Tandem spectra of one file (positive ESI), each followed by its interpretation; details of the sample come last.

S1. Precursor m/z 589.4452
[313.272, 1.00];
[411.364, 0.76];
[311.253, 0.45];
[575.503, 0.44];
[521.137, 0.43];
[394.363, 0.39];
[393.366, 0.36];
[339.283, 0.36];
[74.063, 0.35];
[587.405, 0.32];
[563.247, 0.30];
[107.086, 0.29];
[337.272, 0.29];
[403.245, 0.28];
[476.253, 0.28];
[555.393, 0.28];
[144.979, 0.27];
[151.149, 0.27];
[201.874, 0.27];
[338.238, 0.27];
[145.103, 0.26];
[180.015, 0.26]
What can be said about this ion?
Ion formula probably C36H61O6+. Eluted at 7.8 min.

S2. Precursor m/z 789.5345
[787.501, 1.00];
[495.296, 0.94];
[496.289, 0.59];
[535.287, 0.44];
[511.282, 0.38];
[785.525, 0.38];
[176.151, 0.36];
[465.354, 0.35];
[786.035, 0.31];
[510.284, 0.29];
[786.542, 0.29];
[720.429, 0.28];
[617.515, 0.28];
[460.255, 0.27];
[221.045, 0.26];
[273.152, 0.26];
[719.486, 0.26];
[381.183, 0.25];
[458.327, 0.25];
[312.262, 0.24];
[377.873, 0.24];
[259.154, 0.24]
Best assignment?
Ion formula probably C40H78NaO13+. This ion alone may not settle the call. Eluted at 9.4 min.

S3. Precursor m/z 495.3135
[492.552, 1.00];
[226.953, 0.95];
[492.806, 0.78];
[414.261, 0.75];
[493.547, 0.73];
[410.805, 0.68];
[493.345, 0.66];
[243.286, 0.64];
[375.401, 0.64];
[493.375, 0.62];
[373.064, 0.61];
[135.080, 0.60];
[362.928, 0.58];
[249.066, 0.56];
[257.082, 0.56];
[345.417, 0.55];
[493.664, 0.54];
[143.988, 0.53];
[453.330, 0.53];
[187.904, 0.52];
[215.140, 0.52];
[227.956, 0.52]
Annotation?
Ion formula probably C29H44NaO5+. This ion alone may not settle the call. Eluted at 10.2 min.

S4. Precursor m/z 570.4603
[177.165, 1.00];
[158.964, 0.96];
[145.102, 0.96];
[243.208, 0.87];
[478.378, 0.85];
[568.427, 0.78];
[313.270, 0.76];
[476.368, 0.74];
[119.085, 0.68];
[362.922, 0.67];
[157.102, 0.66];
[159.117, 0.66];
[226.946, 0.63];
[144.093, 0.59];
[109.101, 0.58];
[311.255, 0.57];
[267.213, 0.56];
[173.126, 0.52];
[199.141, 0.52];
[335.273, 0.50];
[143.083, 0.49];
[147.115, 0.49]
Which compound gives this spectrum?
Ion formula probably C29H64NO9+. This spectrum alone may not be enough to confirm it. Eluted at 12.5 min.

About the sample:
Organism or sample type: Cyanobacteria
MS platform: maXis
Preparation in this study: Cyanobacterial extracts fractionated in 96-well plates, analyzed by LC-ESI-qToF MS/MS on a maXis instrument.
This injection: method: LC-ESI-qToF MS/MS, maXis
Project: Cyanobacteria
Repository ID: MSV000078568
